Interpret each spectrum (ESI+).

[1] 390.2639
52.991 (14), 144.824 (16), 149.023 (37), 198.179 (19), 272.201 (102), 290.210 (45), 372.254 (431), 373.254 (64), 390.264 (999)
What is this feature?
Likely formula C23H35NO4 ([M+H]+, ion C23H36NO4+). Eluted at 4.4 min.
Peak assignments: 390.264 precursor | 372.254 C23H34NO3+ | 272.201 C18H26NO+ | 149.023 C8H5O3+

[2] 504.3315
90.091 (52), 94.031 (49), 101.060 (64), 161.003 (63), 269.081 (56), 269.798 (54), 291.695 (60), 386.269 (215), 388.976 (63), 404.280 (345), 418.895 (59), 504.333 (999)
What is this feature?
Ion formula probably C29H46NO6+. A better scan would help confirm this. Eluted at 4.4 min.
Peak assignments: 504.333 precursor | 404.280 C24H38NO4+ | 386.269 C24H36NO3+ | 269.081 C16H13O4+ | 101.060 C5H9O2+ | 90.091 C4H12NO+

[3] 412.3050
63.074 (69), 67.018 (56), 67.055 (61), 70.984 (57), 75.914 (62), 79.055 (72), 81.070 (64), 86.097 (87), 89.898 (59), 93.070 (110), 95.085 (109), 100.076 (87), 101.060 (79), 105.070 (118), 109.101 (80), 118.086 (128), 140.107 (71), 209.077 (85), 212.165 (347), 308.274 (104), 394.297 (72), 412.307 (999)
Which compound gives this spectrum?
Likely formula C23H41NO5 ([M+H]+, ion C23H42NO5+). A better scan would help confirm this. Eluted at 4.4 min.
Peak assignments: 412.307 precursor | 212.165 C12H22NO2+ | 140.107 C8H14NO+ | 118.086 C5H12NO2+ | 109.101 C8H13+ | 105.070 C8H9+ | 101.060 C5H9O2+ | 100.076 C5H10NO+ | 95.085 C7H11+ | 93.070 C7H9+ | 86.097 C5H12N+ | 81.070 C6H9+ | 79.055 C6H7+ | 67.055 C5H7+ | 67.018 C4H3O+

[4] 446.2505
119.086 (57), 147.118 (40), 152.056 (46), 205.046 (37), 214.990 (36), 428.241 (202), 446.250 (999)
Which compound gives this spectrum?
Ion formula probably C23H37NNaO6+. Eluted at 4.5 min.
Peak assignments: 446.250 precursor | 428.241 C23H35NNaO5+ | 152.056 C4H10NO5+ | 147.118 C11H15+ | 119.086 C9H11+

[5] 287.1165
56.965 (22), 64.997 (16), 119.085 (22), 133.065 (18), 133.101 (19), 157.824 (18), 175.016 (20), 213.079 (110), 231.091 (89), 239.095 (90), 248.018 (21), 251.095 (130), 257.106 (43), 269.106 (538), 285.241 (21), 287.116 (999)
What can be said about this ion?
Reads as metal adduct ion. Eluted at 4.5 min.

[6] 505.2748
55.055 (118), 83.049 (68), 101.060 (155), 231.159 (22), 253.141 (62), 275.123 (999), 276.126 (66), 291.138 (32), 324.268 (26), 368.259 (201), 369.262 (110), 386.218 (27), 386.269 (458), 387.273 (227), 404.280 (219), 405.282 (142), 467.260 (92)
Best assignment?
Low-mass fragments fit 101.060 C5H9O2+, 83.049 C5H7O+. Eluted at 4.5 min.

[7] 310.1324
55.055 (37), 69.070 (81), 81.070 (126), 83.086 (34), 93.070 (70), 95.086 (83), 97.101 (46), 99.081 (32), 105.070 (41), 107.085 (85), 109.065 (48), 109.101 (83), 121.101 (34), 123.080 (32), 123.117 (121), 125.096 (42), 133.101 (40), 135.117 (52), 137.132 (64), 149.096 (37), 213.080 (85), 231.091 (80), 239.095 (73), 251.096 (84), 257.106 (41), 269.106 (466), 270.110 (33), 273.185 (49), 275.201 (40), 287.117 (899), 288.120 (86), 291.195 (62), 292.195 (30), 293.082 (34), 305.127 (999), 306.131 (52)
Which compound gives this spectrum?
Low-mass fragments fit 137.132 C10H17+, 135.117 C10H15+, 123.117 C9H15+, 109.101 C8H13+, 107.085 C8H11+, 95.086 C7H11+, 93.070 C7H9+, 81.070 C6H9+, 69.070 C5H9+. Eluted at 4.5 min.

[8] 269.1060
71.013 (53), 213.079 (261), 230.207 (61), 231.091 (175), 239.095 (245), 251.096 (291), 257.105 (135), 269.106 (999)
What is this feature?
Reads as metal adduct ion. Eluted at 4.5 min.

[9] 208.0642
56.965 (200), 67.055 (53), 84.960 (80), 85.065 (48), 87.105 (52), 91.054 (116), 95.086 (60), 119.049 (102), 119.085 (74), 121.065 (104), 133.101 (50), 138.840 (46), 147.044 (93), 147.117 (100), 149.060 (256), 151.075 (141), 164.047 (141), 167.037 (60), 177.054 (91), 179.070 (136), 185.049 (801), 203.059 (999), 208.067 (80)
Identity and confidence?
Likely calcium adduct ion: CaC9H14NO2+. Eluted at 4.5 min.

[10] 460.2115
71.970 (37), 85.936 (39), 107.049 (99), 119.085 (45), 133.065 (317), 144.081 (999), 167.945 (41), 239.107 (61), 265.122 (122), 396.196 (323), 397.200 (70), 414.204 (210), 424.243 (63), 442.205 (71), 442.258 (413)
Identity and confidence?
Ion formula probably C28H30NO5+. Eluted at 4.6 min.
Peak assignments: 396.196 C27H26NO2+ | 265.122 C18H17O2+ | 239.107 C16H15O2+ | 144.081 C10H10N+ | 133.065 C9H9O+ | 119.085 C9H11+ | 107.049 C7H7O+

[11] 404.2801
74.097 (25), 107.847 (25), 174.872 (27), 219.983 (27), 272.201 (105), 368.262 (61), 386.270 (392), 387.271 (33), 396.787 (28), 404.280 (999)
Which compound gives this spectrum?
Ion formula probably C24H38NO4+. A better scan would help confirm this. Eluted at 4.6 min.
Peak assignments: 404.280 precursor | 386.270 C24H36NO3+ | 272.201 C18H26NO+ | 74.097 C4H12N+

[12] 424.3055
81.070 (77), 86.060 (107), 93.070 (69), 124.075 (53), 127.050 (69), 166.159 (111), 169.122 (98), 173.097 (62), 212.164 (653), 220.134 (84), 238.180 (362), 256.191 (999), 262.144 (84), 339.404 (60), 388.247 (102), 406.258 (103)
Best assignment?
Ion formula probably C24H42NO5+. Eluted at 4.6 min.
Peak assignments: 256.191 C14H26NO3+ | 238.180 C14H24NO2+ | 220.134 C13H18NO2+ | 212.164 C12H22NO2+ | 173.097 C12H13O+ | 169.122 C10H17O2+ | 166.159 C11H20N+ | 124.075 C7H10NO+ | 93.070 C7H9+ | 86.060 C4H8NO+ | 81.070 C6H9+

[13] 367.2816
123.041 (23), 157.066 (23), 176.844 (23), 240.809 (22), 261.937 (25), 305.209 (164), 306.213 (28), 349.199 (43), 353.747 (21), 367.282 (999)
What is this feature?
Ion formula C20H40NaO4+; adduct and structure open. A better scan would help confirm this. Eluted at 4.6 min.
Peak assignments: 367.282 precursor | 123.041 C5H8NaO2+
Possible structures for C20H40O4 [M+Na]+ (probability): 18% Solutol HS 15, CCCCCCC(O)CCCCCCCCCCC(=O)OCCO | 82% something else

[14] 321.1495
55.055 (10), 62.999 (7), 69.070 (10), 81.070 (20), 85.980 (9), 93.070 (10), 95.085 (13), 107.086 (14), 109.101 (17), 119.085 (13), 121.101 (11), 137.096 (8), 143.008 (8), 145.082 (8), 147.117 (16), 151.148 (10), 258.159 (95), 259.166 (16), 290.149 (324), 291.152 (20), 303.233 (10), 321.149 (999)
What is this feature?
Low-mass fragments fit 109.101 C8H13+, 81.070 C6H9+. Eluted at 4.6 min.

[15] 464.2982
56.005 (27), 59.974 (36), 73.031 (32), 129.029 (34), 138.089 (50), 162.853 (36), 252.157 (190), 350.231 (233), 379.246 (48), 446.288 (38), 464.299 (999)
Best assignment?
Ion formula probably C24H43NNaO6+. Eluted at 4.7 min.
Peak assignments: 464.299 precursor | 446.288 C24H41NNaO5+ | 379.246 C20H36NaO5+ | 350.231 C18H33NNaO4+ | 252.157 C12H23NNaO3+ | 138.089 C6H13NNaO+

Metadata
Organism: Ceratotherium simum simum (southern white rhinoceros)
Instrument: Q Exactive
Setting: zoo
Latitude and longitude as deposited: 32.88 N, 117.23 W
Material: feces
Extract: methanol-water (1:1)
Sex: female
Health: healthy
Method: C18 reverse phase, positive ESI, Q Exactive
Study: SD Zoo - Rhino fecal samples 2019
Tags: Rhino, fecal
